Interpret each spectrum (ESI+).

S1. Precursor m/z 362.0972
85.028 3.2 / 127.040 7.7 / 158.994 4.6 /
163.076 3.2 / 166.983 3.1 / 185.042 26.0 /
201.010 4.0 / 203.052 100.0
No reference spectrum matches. Formula candidates: C14H17N3NaO7+ (score 0.12, explains 100%). Eluted at 0.3 min.

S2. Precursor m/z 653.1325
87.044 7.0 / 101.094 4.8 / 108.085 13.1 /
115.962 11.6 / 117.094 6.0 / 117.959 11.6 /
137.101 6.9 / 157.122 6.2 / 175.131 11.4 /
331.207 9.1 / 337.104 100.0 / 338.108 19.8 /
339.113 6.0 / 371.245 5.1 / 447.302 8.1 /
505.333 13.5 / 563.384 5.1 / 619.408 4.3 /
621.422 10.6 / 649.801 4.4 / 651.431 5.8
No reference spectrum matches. Formula candidates: C20H31N4NaO17P+ (score 0.24, explains 62%). Fragments with one fitting formula: 87.044 C4H7O2+. Eluted at 11.2 min.

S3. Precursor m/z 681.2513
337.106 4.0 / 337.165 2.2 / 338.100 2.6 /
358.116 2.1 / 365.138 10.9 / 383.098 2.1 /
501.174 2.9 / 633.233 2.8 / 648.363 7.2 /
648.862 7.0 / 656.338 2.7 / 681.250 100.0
Tentative composition C34H42NaO13+. This ion alone may not settle the call. Eluted at 4.1 min.
Peak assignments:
633.233: C33H38NaO11+
681.250: C34H42NaO13+ precursor

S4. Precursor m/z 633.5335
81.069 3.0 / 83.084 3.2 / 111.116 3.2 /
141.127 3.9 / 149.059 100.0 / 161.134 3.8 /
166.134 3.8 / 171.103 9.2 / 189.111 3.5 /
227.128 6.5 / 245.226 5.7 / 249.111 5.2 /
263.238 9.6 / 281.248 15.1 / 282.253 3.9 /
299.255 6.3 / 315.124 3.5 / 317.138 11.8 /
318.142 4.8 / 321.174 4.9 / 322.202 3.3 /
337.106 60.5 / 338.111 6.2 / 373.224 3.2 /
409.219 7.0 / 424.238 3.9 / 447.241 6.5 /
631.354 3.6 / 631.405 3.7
Tentative composition C36H73O8+. This scan alone may not settle the call. Eluted at 6.0 min.
Peak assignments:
149.059: C9H9O2+
171.103: C9H15O3+
227.128: C12H19O4+
245.226: C18H29+
263.238: C18H31O+
281.248: C18H33O2+
299.255: C18H35O3+
Structure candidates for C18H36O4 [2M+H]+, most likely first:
9,10-Dihydroxystearic acid, CCCCCCCCC(O)C(O)CCCCCCCC(=O)O 30%
1-[(2S,5R)-5-ethyloxolan-2-yl]dodecane-1,4,5-triol, CCCCCCCC(O)C(O)CCC(O)C1CCC(CC)O1 4%
other 66%

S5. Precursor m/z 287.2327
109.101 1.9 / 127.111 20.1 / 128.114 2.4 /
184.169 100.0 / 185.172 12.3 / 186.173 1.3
Likely carboxymethyl-dimethyl-[3-(octanoylamino)propyl]azanium, CCCCCCCC(=O)NCCC[N+](C)(C)CC(=O)[O-] (C15H30N2O3, [M+H]+). Eluted at 3.7 min.
Peak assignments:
127.111: C8H15O+
184.169: C11H22NO+
Structure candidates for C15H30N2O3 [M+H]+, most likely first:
carboxymethyl-dimethyl-[3-(octanoylamino)propyl]azanium, CCCCCCCC(=O)NCCC[N+](C)(C)CC(=O)[O-] 82%
other 18%

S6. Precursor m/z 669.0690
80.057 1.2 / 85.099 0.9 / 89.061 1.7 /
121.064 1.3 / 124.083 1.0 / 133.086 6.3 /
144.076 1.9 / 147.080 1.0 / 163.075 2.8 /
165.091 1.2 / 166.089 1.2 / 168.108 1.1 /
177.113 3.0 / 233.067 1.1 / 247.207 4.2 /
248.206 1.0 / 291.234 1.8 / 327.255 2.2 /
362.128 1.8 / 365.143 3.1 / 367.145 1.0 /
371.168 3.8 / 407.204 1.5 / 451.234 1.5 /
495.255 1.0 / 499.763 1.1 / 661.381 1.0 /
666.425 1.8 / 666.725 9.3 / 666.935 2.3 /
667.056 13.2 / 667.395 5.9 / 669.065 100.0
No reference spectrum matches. Formula: undetermined. Fragments with one fitting formula: 89.061 C4H9O2+, 85.099 C6H13+. Eluted at 6.7 min.

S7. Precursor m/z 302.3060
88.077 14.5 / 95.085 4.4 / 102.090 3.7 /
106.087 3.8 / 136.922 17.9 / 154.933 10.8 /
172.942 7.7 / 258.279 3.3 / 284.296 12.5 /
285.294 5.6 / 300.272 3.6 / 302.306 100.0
Ion formula C18H40NO2+; adduct and structure open. This scan alone may not settle the call. Eluted at 5.8 min.

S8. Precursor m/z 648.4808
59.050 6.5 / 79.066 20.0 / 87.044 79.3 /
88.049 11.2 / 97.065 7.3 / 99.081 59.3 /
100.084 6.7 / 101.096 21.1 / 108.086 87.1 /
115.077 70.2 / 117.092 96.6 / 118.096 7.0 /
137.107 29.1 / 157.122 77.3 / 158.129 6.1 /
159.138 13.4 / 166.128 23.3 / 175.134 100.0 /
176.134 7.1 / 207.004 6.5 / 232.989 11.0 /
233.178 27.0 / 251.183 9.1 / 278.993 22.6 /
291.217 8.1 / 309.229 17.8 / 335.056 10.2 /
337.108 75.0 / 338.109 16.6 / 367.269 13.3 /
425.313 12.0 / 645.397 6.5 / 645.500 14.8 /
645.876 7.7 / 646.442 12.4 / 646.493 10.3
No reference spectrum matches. Formula: undetermined. Fragments with one fitting formula: 117.092 C6H13O2+, 115.077 C6H11O2+, 87.044 C4H7O2+, 59.050 C3H7O+. Eluted at 8.7 min.

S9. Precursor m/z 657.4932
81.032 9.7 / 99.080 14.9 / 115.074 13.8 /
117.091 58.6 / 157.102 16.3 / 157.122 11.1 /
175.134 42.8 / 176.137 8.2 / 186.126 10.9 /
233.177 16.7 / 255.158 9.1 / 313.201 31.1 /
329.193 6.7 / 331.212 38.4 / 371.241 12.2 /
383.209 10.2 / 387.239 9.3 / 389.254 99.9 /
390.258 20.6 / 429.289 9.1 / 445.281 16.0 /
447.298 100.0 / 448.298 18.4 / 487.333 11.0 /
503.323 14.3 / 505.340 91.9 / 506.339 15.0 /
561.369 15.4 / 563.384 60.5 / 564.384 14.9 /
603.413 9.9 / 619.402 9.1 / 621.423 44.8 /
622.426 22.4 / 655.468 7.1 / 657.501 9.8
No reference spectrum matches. Formula candidates: C37H69O9+ (score 0.23, explains 77%). Eluted at 8.7 min.

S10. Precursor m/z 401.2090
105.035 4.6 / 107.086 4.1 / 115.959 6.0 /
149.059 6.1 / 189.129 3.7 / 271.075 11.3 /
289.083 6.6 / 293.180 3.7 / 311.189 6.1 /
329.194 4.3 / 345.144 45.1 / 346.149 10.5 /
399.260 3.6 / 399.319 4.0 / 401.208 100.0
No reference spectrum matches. Formula candidates: C22H29N2O5+ (score 0.33, explains 74%). Precursor loses C4H8 to 345.144. Fragments with one fitting formula: 107.086 C8H11+. Eluted at 6.3 min.

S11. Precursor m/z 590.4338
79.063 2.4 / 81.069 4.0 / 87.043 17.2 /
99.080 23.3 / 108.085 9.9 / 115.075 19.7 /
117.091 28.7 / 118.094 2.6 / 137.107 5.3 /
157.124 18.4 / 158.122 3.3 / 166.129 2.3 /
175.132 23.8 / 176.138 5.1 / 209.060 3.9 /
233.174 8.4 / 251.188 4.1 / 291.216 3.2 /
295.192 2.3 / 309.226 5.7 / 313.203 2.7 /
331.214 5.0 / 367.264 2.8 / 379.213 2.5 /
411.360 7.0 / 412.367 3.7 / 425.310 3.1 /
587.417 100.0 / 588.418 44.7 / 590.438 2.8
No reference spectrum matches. Formula: undetermined. Fragments with one fitting formula: 157.124 C9H17O2+, 87.043 C4H7O2+. Eluted at 8.2 min.

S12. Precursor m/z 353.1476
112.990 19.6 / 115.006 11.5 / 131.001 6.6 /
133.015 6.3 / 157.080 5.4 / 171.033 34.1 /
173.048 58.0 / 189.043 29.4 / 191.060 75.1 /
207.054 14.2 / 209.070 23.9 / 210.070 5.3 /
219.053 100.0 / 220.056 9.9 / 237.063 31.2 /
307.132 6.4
Tentative composition C18H22N2NaO4+. This ion alone may not settle the call. Eluted at 0.8 min.
Peak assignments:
207.054: C11H8N2NaO+
219.053: C12H8N2NaO+
237.063: C12H10N2NaO2+

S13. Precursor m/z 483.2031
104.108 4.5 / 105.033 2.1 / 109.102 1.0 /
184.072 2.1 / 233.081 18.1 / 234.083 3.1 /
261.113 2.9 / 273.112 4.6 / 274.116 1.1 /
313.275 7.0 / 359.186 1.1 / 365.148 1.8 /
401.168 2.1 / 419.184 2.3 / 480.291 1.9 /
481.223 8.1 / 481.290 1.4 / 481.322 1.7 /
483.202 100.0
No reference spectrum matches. Formula: undetermined. Precursor loses CH2O2 + H2O to 419.184. Fragments with one fitting formula: 109.102 C8H13+, 104.108 C5H14NO+. Eluted at 6.5 min.

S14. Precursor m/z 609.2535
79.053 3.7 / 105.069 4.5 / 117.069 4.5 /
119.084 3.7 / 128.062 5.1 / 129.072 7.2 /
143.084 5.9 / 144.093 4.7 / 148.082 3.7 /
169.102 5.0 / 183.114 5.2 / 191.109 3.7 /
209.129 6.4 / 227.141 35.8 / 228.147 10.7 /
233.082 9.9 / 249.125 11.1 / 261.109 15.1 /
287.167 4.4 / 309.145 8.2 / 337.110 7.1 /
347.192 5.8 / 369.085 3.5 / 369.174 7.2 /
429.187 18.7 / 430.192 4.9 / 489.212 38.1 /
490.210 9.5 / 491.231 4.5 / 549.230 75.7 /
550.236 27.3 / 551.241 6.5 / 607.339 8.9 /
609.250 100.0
Likely formula C28H42O13 ([M+Na]+, ion C28H42NaO13+). This scan alone may not settle the call. Eluted at 5.2 min.
Peak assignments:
169.102: C13H13+
233.082: C13H13O4+
369.085: C16H17O10+
369.174: C15H29O10+
429.187: C22H30NaO7+
491.231: C26H35O9+
549.230: C26H38NaO11+
609.250: C28H42NaO13+ precursor

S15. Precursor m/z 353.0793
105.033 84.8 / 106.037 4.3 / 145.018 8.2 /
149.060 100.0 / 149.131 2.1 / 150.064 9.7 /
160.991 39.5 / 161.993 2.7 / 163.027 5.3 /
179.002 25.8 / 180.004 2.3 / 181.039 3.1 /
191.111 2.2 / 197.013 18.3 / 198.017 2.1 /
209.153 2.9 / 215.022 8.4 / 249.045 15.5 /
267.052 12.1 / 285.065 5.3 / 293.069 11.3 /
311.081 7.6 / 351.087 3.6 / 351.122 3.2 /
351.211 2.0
Likely Diethylene glycol dibenzoate, O=C(OCCOCCOC(=O)c1ccccc1)c1ccccc1 (C18H18O5, [M+K]+). Class: Benzene and substituted derivatives. Eluted at 6.0 min.
Peak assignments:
105.033: C7H5O+ benzoyl
149.060: C9H9O2+
Structure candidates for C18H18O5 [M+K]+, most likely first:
Diethylene glycol dibenzoate, O=C(OCCOCCOC(=O)c1ccccc1)c1ccccc1 87%
other 13%

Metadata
Organism: Homo sapiens
MS platform: maXis
Method: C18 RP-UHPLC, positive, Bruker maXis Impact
Material: rectal swab
Clinical group: pregnant
Treatment: after probiotic supplement
Study: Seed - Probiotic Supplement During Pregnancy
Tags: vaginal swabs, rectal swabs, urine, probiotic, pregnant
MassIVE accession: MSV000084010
